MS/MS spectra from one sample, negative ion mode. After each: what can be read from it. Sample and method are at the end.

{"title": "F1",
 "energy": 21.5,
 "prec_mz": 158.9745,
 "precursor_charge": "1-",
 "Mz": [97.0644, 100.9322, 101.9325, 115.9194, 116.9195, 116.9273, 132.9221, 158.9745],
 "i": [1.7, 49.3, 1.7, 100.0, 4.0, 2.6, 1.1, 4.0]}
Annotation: Reads as inorganic or metal-containing ion. (p = 0.80). It comes off at 848 s.

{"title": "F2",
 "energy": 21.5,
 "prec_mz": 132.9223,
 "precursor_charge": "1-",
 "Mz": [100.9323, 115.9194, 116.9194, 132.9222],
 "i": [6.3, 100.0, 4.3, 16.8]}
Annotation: Reads as inorganic or metal-containing ion. This scan alone may not settle the call. (p = 0.78). It comes off at 848 s.

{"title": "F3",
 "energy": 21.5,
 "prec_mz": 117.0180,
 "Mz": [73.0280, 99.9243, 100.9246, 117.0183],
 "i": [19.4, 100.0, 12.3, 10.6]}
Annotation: Reads as inorganic or metal-containing ion. (p = 0.80) The spectrum may be mixed. It comes off at 849 s.

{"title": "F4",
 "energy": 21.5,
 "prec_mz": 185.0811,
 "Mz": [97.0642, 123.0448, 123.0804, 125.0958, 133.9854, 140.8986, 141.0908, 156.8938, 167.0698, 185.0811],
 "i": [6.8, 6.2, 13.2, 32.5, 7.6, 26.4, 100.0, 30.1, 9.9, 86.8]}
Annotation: Neutral losses: CO2 to 141.0908. No confident formula. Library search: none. It comes off at 849 s.

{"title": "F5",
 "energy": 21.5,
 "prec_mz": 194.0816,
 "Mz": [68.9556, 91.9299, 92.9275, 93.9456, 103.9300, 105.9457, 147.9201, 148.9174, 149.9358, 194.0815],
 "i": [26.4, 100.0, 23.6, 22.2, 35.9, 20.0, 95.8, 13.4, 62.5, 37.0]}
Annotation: Reads as inorganic or metal-containing ion. (p = 0.80) The spectrum may be mixed. It comes off at 849 s.

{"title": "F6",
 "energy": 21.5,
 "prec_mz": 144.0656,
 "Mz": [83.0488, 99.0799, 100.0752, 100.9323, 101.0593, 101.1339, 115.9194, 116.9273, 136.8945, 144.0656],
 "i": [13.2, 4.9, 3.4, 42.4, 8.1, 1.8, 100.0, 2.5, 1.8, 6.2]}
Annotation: Reads as inorganic or metal-containing ion. (p = 0.80). It comes off at 849 s.

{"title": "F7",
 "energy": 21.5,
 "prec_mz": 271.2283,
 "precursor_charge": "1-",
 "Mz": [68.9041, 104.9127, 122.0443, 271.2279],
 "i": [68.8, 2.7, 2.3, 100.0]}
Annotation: Ion formula C16H31O3-; adduct and structure open. This scan alone may not settle the call. It comes off at 849 s.

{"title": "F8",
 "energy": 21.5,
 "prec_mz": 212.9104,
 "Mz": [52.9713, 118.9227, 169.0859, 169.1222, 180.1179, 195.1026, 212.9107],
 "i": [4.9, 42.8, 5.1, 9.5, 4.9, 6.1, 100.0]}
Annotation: Reads as inorganic or metal-containing ion. This scan alone may not settle the call. (p = 0.78). It comes off at 849 s.

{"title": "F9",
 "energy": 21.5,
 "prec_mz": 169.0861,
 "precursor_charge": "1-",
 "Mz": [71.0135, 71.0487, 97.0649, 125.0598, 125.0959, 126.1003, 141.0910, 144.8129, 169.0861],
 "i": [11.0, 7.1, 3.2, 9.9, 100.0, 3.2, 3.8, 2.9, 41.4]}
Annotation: Neutral losses: CO2 to 125.0959. No confident formula. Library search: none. It comes off at 850 s.

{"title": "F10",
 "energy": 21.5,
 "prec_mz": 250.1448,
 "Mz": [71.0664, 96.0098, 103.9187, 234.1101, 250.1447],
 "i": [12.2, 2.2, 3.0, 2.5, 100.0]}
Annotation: Reads as inorganic or metal-containing ion. This scan alone may not settle the call. (p = 0.78). It comes off at 851 s.

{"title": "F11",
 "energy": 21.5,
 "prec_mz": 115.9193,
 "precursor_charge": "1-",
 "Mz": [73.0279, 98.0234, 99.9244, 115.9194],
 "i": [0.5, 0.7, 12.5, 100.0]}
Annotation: Reads as inorganic or metal-containing ion. (p = 0.80). It comes off at 852 s.

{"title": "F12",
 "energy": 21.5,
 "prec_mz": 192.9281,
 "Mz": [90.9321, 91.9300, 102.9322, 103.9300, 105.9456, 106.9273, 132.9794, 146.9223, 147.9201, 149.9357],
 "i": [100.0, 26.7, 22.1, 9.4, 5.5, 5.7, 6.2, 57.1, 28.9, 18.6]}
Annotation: Reads as inorganic or metal-containing ion. (p = 0.80). It comes off at 852 s.

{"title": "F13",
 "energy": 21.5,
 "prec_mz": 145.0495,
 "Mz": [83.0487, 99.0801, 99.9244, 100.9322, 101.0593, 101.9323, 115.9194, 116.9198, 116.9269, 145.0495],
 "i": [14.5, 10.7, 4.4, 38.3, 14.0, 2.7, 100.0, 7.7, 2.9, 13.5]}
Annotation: Reads as inorganic or metal-containing ion. (p = 0.80) The spectrum may be mixed. It comes off at 852 s.

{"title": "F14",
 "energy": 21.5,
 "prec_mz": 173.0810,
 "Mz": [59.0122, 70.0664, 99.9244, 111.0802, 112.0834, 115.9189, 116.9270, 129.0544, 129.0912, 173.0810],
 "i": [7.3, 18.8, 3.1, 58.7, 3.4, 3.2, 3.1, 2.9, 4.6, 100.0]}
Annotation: Reads as inorganic or metal-containing ion. This scan alone may not settle the call. (p = 0.78). It comes off at 852 s.

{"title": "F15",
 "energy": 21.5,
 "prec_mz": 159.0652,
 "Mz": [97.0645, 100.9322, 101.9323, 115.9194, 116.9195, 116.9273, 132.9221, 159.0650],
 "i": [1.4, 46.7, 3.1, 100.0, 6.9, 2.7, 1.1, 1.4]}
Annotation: Reads as inorganic or metal-containing ion. (p = 0.80) The spectrum may be mixed. It comes off at 852 s.

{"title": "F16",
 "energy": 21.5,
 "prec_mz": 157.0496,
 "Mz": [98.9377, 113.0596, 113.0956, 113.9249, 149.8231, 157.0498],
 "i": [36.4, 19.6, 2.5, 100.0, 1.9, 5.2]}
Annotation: Reads as inorganic or metal-containing ion. (p = 0.80) The spectrum may be mixed. It comes off at 852 s.

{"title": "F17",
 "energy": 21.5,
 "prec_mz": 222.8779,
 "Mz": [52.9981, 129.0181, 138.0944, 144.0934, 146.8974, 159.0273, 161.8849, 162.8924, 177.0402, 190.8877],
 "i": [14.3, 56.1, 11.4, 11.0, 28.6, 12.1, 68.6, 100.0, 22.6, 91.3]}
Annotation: Reads as inorganic or metal-containing ion. (p = 0.80). It comes off at 853 s.

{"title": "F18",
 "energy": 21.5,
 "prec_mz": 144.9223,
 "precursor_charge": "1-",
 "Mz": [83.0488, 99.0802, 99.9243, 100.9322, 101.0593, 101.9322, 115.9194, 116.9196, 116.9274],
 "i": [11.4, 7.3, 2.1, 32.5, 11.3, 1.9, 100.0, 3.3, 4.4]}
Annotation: Reads as inorganic or metal-containing ion. (p = 0.80). It comes off at 853 s.

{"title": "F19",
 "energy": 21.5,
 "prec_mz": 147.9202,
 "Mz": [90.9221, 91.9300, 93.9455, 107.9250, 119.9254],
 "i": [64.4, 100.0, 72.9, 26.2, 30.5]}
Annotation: Reads as inorganic or metal-containing ion. (p = 0.80). It comes off at 854 s.

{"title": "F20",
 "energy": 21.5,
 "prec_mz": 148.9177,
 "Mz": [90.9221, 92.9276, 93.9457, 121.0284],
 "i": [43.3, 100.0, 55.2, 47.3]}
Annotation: Reads as inorganic or metal-containing ion. (p = 0.80) The spectrum may be mixed. It comes off at 855 s.

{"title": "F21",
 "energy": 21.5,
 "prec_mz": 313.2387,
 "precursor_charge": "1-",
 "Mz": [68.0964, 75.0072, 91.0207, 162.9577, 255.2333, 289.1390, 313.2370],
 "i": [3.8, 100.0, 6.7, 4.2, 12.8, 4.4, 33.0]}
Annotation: Ion C18H33O4-, likely [M-H]- of C18H34O4; structure open. Some main peaks are unassigned, so the spectrum may be mixed. It comes off at 855 s.

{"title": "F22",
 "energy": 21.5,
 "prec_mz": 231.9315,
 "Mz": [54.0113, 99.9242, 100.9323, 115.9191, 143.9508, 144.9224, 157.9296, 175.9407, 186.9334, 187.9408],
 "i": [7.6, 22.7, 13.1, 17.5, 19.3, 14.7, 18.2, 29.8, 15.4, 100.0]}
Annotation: Reads as inorganic or metal-containing ion. (p = 0.80). It comes off at 856 s.

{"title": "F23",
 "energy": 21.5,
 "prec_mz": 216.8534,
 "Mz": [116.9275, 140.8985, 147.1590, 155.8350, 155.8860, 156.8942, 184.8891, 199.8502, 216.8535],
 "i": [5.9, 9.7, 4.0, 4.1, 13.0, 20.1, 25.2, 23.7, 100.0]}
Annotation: Reads as inorganic or metal-containing ion. (p = 0.80). It comes off at 856 s.

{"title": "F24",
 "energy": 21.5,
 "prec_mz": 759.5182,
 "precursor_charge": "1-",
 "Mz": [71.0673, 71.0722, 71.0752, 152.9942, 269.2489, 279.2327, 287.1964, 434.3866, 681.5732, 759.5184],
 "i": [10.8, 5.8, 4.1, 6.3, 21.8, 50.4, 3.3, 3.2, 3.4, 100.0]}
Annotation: Ion C41H76O10P-, likely [M-H]- of C41H77O10P; structure open. This scan alone may not settle the call. (p = 0.93). It comes off at 856 s.
Fragment ions: 269.2489 C17H33O2-; 279.2327 C18H31O2-; 759.5184 precursor

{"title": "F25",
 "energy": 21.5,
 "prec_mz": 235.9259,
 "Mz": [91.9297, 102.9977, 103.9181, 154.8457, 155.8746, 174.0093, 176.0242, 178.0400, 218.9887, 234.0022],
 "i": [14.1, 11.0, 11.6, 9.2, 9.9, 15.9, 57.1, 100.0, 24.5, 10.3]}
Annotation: Reads as inorganic or metal-containing ion. This scan alone may not settle the call. (p = 0.78). It comes off at 857 s.

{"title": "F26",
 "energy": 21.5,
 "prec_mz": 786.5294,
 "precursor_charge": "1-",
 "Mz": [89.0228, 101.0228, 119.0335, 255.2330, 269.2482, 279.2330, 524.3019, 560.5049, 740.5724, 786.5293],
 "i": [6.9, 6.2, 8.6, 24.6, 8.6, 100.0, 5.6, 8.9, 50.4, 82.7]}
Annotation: Best ion formula, uncertain: C42H77NO10P-. Likely class: Glycerophospholipids. (p = 0.57). It comes off at 858 s.
Fragment ions: 255.2330 C16H31O2-; 269.2482 C17H33O2-; 279.2330 C18H31O2-; 560.5049 C36H66NO3-; 786.5293 precursor

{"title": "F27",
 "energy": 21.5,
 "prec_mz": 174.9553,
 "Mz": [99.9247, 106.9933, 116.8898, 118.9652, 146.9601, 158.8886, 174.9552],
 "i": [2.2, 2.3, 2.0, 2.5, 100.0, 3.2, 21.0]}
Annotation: Reads as inorganic or metal-containing ion. This scan alone may not settle the call. (p = 0.78). It comes off at 858 s.

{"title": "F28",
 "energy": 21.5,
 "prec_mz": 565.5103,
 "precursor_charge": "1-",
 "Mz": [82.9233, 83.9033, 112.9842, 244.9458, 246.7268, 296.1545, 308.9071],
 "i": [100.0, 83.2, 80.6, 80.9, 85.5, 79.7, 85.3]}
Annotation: Reads as inorganic or metal-containing ion. (p = 0.65). It comes off at 861 s.

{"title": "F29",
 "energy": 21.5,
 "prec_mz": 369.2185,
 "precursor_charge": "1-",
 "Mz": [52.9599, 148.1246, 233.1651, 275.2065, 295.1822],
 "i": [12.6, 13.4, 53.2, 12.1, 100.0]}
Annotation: Best ion formula, uncertain: C22H29N2O3-. (p = 0.83). It comes off at 861 s.
Fragment ions: 233.1651 C14H21N2O- (loss of C8H8O2); 295.1822 C19H23N2O- (loss of C3H6O2)

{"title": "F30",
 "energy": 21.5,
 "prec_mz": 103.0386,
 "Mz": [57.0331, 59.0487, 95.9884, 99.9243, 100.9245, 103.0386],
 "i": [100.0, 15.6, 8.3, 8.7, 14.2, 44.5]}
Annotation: Neutral losses: CO2 to 59.0487, CH2O2 to 57.0331. No confident formula. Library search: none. It comes off at 862 s.

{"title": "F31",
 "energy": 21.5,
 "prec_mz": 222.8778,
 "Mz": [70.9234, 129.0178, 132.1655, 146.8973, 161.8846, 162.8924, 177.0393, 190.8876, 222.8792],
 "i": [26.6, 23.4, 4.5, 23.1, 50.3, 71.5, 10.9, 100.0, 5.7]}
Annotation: Reads as inorganic or metal-containing ion. (p = 0.80). It comes off at 864 s.

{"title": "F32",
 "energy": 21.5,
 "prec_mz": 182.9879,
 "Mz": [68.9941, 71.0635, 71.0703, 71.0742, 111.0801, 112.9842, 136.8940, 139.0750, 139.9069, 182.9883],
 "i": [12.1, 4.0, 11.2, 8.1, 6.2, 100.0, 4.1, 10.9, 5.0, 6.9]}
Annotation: Reads as inorganic or metal-containing ion. This scan alone may not settle the call. (p = 0.78). It comes off at 864 s.

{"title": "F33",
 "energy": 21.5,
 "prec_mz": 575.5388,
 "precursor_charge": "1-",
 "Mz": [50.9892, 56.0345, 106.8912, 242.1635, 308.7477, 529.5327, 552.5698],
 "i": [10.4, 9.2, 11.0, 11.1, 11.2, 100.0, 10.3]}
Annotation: Reads as inorganic or metal-containing ion. (p = 0.65). It comes off at 865 s.

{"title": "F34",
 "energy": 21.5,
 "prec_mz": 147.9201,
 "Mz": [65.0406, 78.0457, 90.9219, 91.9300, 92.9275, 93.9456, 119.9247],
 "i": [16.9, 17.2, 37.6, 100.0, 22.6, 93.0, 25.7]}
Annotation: Reads as inorganic or metal-containing ion. (p = 0.80). It comes off at 865 s.

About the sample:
Organism or sample type: Solanum lycopersicum
Mass spectrometer: Thermo Q Exactive Plus Orbitrap
Preparation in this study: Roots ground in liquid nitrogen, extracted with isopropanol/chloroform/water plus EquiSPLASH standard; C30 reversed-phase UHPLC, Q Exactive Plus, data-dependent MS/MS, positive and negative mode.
Method: C30 reversed phase, negative mode
Strain: Moneymaker
Extract: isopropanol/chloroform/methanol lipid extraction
Material: roots
Treatment: control (no waterlogging)
Project: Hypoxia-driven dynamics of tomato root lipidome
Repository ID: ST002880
